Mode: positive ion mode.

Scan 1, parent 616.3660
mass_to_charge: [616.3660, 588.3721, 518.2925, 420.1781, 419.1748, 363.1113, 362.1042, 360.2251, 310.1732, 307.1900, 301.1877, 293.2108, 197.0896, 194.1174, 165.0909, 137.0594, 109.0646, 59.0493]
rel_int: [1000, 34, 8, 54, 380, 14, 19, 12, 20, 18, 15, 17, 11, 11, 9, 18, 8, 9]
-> Best ion formula, uncertain: C30H51N5NaO7+. RT 5.5 min.

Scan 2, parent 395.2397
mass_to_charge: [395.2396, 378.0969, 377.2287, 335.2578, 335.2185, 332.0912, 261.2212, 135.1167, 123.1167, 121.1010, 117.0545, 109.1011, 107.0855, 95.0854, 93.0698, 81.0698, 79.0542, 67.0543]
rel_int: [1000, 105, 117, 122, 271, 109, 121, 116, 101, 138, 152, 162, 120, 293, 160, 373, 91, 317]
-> C20H36NaO6+; most likely C20H36O6 as [M+Na]+. No structure assigned. This scan alone may not settle the call. RT 5.5 min.
Fragment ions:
  395.2396 C20H36NaO6+ precursor
  377.2287 C20H34NaO5+ loss of H2O
  335.2185 C18H32NaO4+ loss of C2H4O2
  261.2212 C18H29O+
  135.1167 C10H15+
  123.1167 C9H15+
  117.0545 C5H9O3+
  109.1011 C8H13+
  107.0855 C8H11+
  95.0854 C7H11+
  93.0698 C7H9+
  81.0698 C6H9+
  79.0542 C6H7+
  67.0543 C5H7+

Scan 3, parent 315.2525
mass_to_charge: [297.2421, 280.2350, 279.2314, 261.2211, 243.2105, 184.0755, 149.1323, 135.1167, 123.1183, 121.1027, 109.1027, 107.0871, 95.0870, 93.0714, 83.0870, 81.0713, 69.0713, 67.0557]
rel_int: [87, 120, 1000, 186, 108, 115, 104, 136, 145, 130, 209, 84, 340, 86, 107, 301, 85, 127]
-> Ion formula C18H35O4+; adduct and structure open. This scan alone may not settle the call. RT 5.5 min.

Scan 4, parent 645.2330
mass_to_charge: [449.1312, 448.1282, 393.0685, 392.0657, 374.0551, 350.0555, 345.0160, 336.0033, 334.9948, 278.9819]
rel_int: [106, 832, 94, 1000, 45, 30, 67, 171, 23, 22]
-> Best ion formula, uncertain: C33H39O13+. What was isolated is the M+2 isotope of that ion. RT 5.5 min.

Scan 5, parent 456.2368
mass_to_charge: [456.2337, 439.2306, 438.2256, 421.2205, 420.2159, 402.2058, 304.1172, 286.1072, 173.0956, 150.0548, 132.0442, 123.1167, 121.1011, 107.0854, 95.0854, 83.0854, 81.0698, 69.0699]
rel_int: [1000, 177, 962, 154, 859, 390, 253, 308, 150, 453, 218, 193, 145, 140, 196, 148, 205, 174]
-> Mass differences fit H2O to 438.2256, 2 H2O to 420.2159, 3 H2O to 402.2058. Formula candidates: C26H34NO6+, score 0.89. Assuming C26H34NO6+: assigned ions: 438.2256 C26H32NO5+, 420.2159 C26H30NO4+, 402.2058 C26H28NO3+, 304.1172 C16H18NO5+, 286.1072 C16H16NO4+, 173.0956 C12H13O+, 150.0548 C8H8NO2+, 132.0442 C8H6NO+, 123.1167 C9H15+, 107.0854 C8H11+, 95.0854 C7H11+, 83.0854 C6H11+, 81.0698 C6H9+, 69.0699 C5H9+. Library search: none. RT 5.4 min.

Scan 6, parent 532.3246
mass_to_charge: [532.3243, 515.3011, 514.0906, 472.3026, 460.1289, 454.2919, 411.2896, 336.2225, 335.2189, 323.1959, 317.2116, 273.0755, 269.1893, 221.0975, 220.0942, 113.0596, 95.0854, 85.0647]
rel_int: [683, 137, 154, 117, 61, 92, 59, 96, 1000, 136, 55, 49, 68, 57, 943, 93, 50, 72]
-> C28H47NNaO7+; most likely C28H47NO7 as [M+Na]+. No structure assigned. This scan alone may not settle the call. RT 5.4 min.
Fragment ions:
  532.3243 C28H47NNaO7+ precursor
  472.3026 C26H43NNaO5+ loss of C2H4O2
  454.2919 C26H41NNaO4+ loss of C2H6O3
  411.2896 C27H39O3+
  335.2189 C18H32NaO4+
  317.2116 C20H29O3+
  273.0755 C15H13O5+
  269.1893 C19H25O+
  220.0942 C10H15NNaO3+
  113.0596 C6H9O2+
  95.0854 C7H11+
  85.0647 C5H9O+

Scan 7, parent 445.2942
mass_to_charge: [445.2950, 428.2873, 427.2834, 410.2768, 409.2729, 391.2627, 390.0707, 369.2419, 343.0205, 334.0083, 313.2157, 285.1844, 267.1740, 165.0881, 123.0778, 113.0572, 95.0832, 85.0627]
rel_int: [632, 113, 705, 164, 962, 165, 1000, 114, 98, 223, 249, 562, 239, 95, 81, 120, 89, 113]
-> C27H41O5+; most likely C27H40O5 as [M+H]+. No structure assigned. RT 5.5 min.
Fragment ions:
  445.2950 C27H41O5+ precursor
  427.2834 C27H39O4+ loss of H2O
  409.2729 C27H37O3+ loss of 2 H2O
  391.2627 C27H35O2+ loss of 3 H2O
  369.2419 C24H33O3+ loss of C3H8O2
  313.2157 C21H29O2+
  285.1844 C19H25O2+
  267.1740 C19H23O+

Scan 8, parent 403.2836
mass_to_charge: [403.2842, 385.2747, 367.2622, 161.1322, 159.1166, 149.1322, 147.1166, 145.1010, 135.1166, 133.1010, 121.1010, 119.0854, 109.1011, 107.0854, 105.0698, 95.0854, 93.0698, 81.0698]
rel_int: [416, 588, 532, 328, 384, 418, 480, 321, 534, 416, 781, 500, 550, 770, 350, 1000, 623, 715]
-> Tentatively terpestacin, CC1=CCC2(C)C(=O)C(O)=C(C(C)CO)C2CC=C(C)C(O)CCC(C)=CCC1 (C25H38O4, [M+H]+). RT 5.6 min.
Ranked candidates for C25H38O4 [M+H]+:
  terpestacin, CC1=CCC2(C)C(=O)C(O)=C(C(C)CO)C2CC=C(C)C(O)CCC(C)=CCC1 0.51
  other 0.49
Fragment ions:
  403.2842 C25H39O4+ precursor
  367.2622 C25H35O2+ loss of 2 H2O
  161.1322 C12H17+
  159.1166 C12H15+
  149.1322 C11H17+
  147.1166 C11H15+
  145.1010 C11H13+
  135.1166 C10H15+
  133.1010 C10H13+
  119.0854 C9H11+
  109.1011 C8H13+
  107.0854 C8H11+
  105.0698 C8H9+
  95.0854 C7H11+
  93.0698 C7H9+
  81.0698 C6H9+

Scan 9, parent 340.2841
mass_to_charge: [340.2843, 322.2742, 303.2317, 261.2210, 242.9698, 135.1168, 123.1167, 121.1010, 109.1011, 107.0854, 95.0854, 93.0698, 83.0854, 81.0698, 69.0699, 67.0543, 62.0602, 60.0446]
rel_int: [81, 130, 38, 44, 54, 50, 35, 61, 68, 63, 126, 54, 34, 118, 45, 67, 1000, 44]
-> C20H38NO3+; most likely C20H37NO3 as [M+H]+. No structure assigned. Likely class: Organonitrogen compounds. RT 5.5 min.
Fragment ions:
  340.2843 C20H38NO3+ precursor
  322.2742 C20H36NO2+ loss of H2O
  261.2210 C18H29O+ loss of C2H9NO2
  135.1168 C10H15+
  109.1011 C8H13+
  107.0854 C8H11+
  95.0854 C7H11+
  93.0698 C7H9+
  81.0698 C6H9+
  69.0699 C5H9+
  67.0543 C5H7+
  62.0602 C2H8NO+
  60.0446 C2H6NO+

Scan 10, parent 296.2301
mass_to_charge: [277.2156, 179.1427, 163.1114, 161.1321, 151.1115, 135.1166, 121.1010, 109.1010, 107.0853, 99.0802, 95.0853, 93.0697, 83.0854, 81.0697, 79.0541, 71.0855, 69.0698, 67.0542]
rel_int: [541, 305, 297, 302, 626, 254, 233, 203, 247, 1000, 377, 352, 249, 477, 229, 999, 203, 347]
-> Ion formula C18H31O3+; adduct and structure open. What was isolated is the M+1 isotope of that ion. RT 5.5 min.

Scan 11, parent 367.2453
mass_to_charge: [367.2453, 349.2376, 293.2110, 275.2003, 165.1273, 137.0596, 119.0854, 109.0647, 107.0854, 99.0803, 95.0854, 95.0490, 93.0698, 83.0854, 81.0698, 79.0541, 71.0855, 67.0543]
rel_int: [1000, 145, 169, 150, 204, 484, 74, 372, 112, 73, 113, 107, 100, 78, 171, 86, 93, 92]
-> By mass alone: 165.1273 C11H17O+, 137.0596 C8H9O2+, 119.0854 C9H11+, 109.0647 C7H9O+, 107.0854 C8H11+, 99.0803 C6H11O+, 95.0854 C7H11+, 95.0490 C6H7O+, 93.0698 C7H9+, 83.0854 C6H11+, 81.0698 C6H9+, 79.0541 C6H7+, 71.0855 C5H11+, 67.0543 C5H7+. Formula candidates: C19H36NaO5+, score 0.29. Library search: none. RT 5.6 min.

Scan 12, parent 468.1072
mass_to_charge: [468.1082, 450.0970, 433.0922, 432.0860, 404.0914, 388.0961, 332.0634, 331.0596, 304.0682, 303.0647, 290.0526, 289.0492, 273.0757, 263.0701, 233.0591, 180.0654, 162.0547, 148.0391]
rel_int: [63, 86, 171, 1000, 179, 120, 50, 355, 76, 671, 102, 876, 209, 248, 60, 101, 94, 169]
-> C27H18NO7+; most likely C27H17NO7 as [M+H]+. No structure assigned. RT 5.5 min.
Fragment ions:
  468.1082 C27H18NO7+ precursor
  450.0970 C27H16NO6+ loss of H2O
  432.0860 C27H14NO5+ loss of 2 H2O
  404.0914 C26H14NO4+ loss of CH2O2 + H2O
  388.0961 C26H14NO3+ loss of CH4O4
  331.0596 C20H11O5+
  303.0647 C19H11O4+
  263.0701 C17H11O3+
  233.0591 C16H9O2+
  162.0547 C9H8NO2+
  148.0391 C8H6NO2+

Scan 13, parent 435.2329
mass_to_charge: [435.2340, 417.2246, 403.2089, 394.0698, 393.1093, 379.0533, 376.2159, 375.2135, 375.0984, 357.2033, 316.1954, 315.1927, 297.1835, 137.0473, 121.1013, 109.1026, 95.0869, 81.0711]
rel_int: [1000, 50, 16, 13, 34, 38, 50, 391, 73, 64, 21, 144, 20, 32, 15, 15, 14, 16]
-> No formula scored well. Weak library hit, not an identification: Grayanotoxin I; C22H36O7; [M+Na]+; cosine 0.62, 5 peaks. RT 5.4 min.

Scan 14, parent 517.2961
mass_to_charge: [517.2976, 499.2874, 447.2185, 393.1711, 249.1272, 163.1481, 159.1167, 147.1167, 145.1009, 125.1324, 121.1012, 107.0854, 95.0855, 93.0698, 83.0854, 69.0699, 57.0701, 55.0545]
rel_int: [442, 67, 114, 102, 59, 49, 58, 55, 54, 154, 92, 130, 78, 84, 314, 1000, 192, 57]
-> By mass alone: 159.1167 C12H15+, 147.1167 C11H15+, 145.1009 C11H13+, 125.1324 C9H17+, 107.0854 C8H11+, 95.0855 C7H11+, 93.0698 C7H9+, 83.0854 C6H11+, 69.0699 C5H9+, 57.0701 C4H9+, 55.0545 C4H7+. Formula candidates: C21H45N2O12+, score 0.31. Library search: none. RT 5.6 min.

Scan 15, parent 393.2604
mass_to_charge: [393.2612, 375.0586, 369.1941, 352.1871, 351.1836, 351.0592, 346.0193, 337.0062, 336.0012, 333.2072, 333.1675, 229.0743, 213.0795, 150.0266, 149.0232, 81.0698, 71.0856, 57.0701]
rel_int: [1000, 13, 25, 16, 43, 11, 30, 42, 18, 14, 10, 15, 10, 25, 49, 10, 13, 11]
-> Best ion formula, uncertain: C21H38NaO5+. Another ion of the same compound would help confirm this. RT 5.7 min.

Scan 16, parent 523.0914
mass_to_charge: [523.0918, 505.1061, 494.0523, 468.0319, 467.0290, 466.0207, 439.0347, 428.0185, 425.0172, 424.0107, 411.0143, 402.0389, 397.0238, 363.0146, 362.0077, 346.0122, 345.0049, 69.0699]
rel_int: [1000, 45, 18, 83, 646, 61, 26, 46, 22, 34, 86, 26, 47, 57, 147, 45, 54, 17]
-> Mass differences fit C4H8 to 467.0290. Formula candidates: C24H19N4O8S+, score 0.08. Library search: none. RT 5.4 min.

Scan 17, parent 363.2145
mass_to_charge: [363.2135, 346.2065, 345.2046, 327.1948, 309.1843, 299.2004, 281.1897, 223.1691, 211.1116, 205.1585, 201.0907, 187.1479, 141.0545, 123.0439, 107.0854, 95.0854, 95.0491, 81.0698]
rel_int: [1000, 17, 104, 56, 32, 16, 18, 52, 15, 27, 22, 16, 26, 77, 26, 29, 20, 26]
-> Mass differences fit H2O to 345.2046. By mass alone: 141.0545 C7H9O3+, 123.0439 C7H7O2+, 107.0854 C8H11+, 95.0854 C7H11+, 95.0491 C6H7O+, 81.0698 C6H9+. No formula scored well. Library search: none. RT 5.5 min.

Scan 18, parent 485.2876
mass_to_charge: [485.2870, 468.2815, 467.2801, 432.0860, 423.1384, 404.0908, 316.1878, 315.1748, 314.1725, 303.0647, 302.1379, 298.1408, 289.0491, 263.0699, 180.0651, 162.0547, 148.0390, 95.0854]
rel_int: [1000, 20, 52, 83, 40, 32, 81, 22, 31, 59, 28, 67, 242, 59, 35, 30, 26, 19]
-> C27H42NaO6+; most likely C27H42O6 as [M+Na]+. No structure assigned. RT 5.4 min.

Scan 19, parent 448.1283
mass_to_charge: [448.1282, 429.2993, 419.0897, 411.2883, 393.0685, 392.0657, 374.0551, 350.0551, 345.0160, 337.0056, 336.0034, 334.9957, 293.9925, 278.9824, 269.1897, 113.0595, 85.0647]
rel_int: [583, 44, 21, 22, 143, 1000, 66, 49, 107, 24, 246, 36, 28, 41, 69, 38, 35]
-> Likely metal adduct ion. RT 5.5 min.

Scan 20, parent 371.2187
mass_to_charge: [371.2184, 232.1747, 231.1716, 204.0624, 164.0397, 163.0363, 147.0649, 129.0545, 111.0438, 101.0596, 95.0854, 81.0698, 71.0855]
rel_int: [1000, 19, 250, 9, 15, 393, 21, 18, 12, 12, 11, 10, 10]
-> C21H32NaO4+; most likely C21H32O4 as [M+Na]+. No structure assigned. RT 5.5 min.
Ranked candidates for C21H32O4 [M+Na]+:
  ACTG toxin B, CC(C)=CCC=C(C)C1CCC(C)(O)C1CC1=C(O)CCC(O)C1=O 0.06
  CC(C)=CCCC(C)C1(O)CCC2(C)OC3=C(CC21)C(=O)C(O)CC3 0.06
  Tricycloalternarene I, CC(C)=CCCC(C)(O)C1CCC2(C)OC3=C(CC12)C(=O)C(O)CC3 0.04
  other 0.84
Fragment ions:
  371.2184 C21H32NaO4+ precursor
  231.1716 C14H24NaO+
  163.0363 C7H8NaO3+
  147.0649 C6H11O4+
  129.0545 C6H9O3+

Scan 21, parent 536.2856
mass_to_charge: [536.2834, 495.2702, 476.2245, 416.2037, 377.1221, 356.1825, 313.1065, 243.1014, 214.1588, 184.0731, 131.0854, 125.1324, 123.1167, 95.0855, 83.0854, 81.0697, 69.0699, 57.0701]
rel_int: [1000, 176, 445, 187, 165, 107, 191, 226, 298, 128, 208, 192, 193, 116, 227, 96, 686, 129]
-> Best ion formula, uncertain: C28H42NO9+. This scan alone may not settle the call. RT 5.6 min.
Fragment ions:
  536.2834 C28H42NO9+ precursor
  416.2037 C20H32O9+•
  377.1221 C19H21O8+
  356.1825 C18H28O7+•
  243.1014 C15H15O3+
  214.1588 C15H20N+
  184.0731 C9H12O4+•
  131.0854 C10H11+
  125.1324 C9H17+
  123.1167 C9H15+
  95.0855 C7H11+
  83.0854 C6H11+
  81.0697 C6H9+
  69.0699 C5H9+
  57.0701 C4H9+

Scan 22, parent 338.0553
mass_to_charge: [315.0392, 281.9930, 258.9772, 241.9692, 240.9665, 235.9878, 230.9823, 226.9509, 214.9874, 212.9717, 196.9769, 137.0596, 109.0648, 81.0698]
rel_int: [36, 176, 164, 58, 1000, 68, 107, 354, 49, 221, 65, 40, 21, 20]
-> Likely inorganic or metal-containing ion. RT 5.5 min.

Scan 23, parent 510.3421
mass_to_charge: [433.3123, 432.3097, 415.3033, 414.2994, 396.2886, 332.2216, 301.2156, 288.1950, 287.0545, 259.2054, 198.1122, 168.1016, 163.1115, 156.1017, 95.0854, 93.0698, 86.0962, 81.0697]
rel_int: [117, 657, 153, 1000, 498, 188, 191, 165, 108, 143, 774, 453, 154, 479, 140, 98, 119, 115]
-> C28H48NO7+; most likely C28H47NO7 as [M+H]+. No structure assigned. RT 5.6 min.
Fragment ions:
  432.3097 C26H42NO4+ loss of C2H6O3
  414.2994 C26H40NO3+ loss of C2H8O4
  396.2886 C26H38NO2+
  332.2216 C20H30NO3+
  301.2156 C20H29O2+
  288.1950 C18H26NO2+
  259.2054 C18H27O+
  198.1122 C10H16NO3+
  168.1016 C9H14NO2+
  163.1115 C11H15O+
  156.1017 C8H14NO2+
  95.0854 C7H11+
  93.0698 C7H9+
  86.0962 C5H12N+
  81.0697 C6H9+

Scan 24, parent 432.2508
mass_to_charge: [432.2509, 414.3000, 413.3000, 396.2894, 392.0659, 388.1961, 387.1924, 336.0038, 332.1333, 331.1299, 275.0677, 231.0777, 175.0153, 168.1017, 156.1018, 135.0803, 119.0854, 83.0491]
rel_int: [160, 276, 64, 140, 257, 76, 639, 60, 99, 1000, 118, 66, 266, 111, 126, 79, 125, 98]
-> Mass differences fit C2H7N to 387.1924. By mass alone: 168.1017 C9H14NO2+, 156.1018 C8H14NO2+, 135.0803 C9H11O+, 119.0854 C9H11+, 83.0491 C5H7O+. Formula candidates: C21H39NO6P+, score 0.09. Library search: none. RT 5.6 min.

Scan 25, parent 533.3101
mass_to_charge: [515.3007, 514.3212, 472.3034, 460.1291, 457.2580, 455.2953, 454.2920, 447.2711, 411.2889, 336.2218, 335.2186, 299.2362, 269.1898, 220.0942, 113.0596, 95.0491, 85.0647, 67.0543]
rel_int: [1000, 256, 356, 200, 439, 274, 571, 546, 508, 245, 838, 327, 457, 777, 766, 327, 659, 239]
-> Best ion formula, uncertain: C30H45O8+. RT 5.5 min.
Fragment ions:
  515.3007 C30H43O7+ loss of H2O
  457.2580 C27H37O6+ loss of C3H8O2
  454.2920 C25H42O7+•
  411.2889 C27H39O3+
  299.2362 C21H31O+
  269.1898 C19H25O+
  113.0596 C6H9O2+
  95.0491 C6H7O+
  85.0647 C5H9O+
  67.0543 C5H7+

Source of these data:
Source: Alternaria
Instrument: Q Exactive
Preparation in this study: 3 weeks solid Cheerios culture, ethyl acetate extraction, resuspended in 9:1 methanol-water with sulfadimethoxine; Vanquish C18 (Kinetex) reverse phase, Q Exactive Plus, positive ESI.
Sample metadata: material: fungal culture extract; time: 3 weeks; method: C18 reverse phase, positive ESI, Q Exactive; extract: ethyl acetate
Data set: Chemical and Genetic Fungal Diversity
